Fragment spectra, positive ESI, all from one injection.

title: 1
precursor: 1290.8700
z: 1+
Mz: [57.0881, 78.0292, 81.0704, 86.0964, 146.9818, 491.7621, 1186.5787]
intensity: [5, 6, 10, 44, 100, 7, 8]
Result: By mass alone: 86.0964 C5H12N+, 81.0704 C6H9+. Commonly read as 86.0964 (leucine or isoleucine immonium), though other structures fit. It comes off at 6.7 min.

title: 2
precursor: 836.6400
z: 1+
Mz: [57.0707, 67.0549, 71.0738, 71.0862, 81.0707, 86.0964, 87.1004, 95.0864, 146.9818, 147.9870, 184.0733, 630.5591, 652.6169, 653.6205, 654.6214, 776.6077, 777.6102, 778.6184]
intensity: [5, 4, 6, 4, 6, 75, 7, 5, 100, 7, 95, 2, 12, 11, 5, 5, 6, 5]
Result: By mass alone: 95.0864 C7H11+, 86.0964 C5H12N+, 81.0707 C6H9+. It comes off at 6.8 min.

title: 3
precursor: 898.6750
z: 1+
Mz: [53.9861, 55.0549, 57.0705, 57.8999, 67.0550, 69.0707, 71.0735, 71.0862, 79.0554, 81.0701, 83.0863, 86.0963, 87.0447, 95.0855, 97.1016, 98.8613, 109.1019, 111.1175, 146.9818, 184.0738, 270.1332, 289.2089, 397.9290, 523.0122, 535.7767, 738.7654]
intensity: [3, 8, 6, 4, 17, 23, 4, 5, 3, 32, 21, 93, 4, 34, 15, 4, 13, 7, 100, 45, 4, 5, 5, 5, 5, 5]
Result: By mass alone: 111.1175 C8H15+, 109.1019 C8H13+, 97.1016 C7H13+, 86.0963 C5H12N+, 83.0863 C6H11+, 81.0701 C6H9+, 69.0707 C5H9+, 67.0550 C5H7+, 57.0705 C4H9+, 55.0549 C4H7+. It comes off at 7.1 min.

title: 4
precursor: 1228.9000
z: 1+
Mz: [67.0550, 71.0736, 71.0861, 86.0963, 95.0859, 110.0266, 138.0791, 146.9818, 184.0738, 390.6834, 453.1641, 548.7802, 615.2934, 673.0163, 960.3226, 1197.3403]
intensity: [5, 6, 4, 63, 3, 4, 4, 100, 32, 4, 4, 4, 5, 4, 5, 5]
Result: By mass alone: 86.0963 C5H12N+, 67.0550 C5H7+. It comes off at 6.8 min.

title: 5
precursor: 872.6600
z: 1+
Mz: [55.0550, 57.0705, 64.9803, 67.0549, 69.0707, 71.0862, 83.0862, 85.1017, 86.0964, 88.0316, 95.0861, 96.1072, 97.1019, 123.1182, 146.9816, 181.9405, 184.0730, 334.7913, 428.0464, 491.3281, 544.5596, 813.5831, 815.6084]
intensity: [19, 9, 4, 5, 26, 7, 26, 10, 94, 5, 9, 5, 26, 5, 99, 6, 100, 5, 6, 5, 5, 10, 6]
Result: By mass alone: 123.1182 C9H15+, 97.1019 C7H13+, 95.0861 C7H11+, 86.0964 C5H12N+, 85.1017 C6H13+, 83.0862 C6H11+, 71.0862 C5H11+, 69.0707 C5H9+, 67.0549 C5H7+, 57.0705 C4H9+, 55.0550 C4H7+. It comes off at 6.9 min.

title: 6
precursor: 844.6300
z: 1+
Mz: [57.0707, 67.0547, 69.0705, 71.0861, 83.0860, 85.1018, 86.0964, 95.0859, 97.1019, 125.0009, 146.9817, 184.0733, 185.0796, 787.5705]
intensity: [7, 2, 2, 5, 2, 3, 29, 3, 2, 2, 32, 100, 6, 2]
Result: By mass alone: 86.0964 C5H12N+, 71.0861 C5H11+, 57.0707 C4H9+. It comes off at 7.0 min.

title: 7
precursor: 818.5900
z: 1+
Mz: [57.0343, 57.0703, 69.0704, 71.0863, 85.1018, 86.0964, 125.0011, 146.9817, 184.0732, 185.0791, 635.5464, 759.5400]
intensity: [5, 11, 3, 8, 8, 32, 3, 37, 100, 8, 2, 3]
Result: Tentatively the lipid PC 36:2;O2 (C44H84NO10P, [M+H]+). It comes off at 7.0 min.
Annotated peaks: 57.0343: C3H5O+; 57.0703: C4H9+; 71.0863: C5H11+; 85.1018: C6H13+; 86.0964: C5H12N+; 184.0732: C5H15NO4P+

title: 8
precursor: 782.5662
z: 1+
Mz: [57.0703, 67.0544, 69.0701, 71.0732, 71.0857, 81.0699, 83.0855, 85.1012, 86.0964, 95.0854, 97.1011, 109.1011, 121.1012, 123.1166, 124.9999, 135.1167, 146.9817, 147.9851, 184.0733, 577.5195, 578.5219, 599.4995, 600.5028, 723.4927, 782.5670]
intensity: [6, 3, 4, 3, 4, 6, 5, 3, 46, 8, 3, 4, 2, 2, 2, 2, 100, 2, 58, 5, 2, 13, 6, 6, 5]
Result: C42H82NNaO8P+; most likely C42H82NO8P as [M+Na]+. No structure assigned. Class: Glycerophospholipids. It comes off at 6.8 min.
Annotated peaks: 57.0703: C4H9+; 69.0701: C5H9+; 71.0857: C5H11+; 81.0699: C6H9+; 83.0855: C6H11+; 86.0964: C5H12N+; 95.0854: C7H11+; 109.1011: C8H13+; 146.9817: C2H5NaO4P+; 723.4927: C39H73NaO8P+ (C3H9N lost); 782.5670: C42H82NNaO8P+ precursor

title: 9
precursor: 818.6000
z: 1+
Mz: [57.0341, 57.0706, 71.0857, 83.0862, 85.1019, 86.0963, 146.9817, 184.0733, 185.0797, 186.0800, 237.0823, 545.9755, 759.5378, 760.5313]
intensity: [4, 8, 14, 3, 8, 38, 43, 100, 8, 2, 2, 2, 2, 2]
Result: Tentatively the lipid PC 36:2;O2 (C44H84NO10P, [M+H]+). It comes off at 6.6 min.
Annotated peaks: 57.0706: C4H9+; 71.0857: C5H11+; 85.1019: C6H13+; 86.0963: C5H12N+; 184.0733: C5H15NO4P+; 185.0797: C9H13O4+

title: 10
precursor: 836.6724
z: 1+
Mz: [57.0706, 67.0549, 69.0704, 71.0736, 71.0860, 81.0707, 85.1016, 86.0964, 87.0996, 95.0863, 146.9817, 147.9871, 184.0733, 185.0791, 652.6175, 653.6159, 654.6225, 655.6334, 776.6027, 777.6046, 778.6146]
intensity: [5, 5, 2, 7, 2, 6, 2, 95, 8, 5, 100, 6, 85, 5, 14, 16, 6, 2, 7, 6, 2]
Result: Probably SM 42:2;O2, C47H93N2O6P, as [M+Na]+. The selected precursor is its M+1 isotope peak. It comes off at 7.2 min.

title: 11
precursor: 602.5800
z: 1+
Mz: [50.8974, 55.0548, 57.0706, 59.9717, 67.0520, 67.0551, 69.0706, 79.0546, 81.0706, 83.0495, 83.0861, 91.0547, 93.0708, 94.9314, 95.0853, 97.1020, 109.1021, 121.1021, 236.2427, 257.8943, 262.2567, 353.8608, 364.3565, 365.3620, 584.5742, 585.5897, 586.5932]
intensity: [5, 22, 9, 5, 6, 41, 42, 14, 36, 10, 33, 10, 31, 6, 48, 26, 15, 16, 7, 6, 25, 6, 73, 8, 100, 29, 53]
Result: By mass alone: 121.1021 C9H13+, 109.1021 C8H13+, 97.1020 C7H13+, 93.0708 C7H9+, 91.0547 C7H7+, 83.0861 C6H11+, 81.0706 C6H9+, 79.0546 C6H7+, 69.0706 C5H9+, 67.0551 C5H7+, 57.0706 C4H9+, 55.0548 C4H7+. It comes off at 7.1 min.

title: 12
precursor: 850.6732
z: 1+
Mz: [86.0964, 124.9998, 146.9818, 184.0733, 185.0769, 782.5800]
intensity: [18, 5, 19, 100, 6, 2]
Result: Probably PC O-42:5, C50H92NO7P, as [M+H]+. It comes off at 7.0 min.
Annotated peaks: 86.0964: C5H12N+; 124.9998: C2H6O4P+; 184.0733: C5H15NO4P+

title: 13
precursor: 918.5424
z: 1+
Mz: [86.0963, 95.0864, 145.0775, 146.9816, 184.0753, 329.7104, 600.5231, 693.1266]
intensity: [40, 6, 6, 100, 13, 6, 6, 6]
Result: By mass alone: 95.0864 C7H11+, 86.0963 C5H12N+. It comes off at 7.0 min.

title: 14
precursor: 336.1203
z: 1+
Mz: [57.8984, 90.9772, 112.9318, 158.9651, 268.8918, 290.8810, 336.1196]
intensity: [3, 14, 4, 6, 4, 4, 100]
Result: The ion is C18H19NNaO4+. This ion alone may not settle the call. It comes off at 7.0 min.

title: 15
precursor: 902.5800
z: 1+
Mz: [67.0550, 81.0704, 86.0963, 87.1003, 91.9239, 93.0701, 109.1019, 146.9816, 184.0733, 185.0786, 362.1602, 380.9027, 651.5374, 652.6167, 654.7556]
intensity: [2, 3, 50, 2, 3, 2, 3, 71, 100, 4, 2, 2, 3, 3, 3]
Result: Ion formula probably C49H86NNaO10P+. This ion alone may not settle the call. It comes off at 6.9 min.
Annotated peaks: 86.0963: C5H12N+; 146.9816: C2H5NaO4P+

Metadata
MS platform: Q Exactive
Preparation in this study: C18 reversed-phase UHPLC on a Thermo Q Exactive, positive polarity LC-MS/MS acquisition.
Run type: standard
Method: C18 RP-UHPLC, positive mode, Q Exactive
Study: ONR HumanStudy
Keywords: Sleep
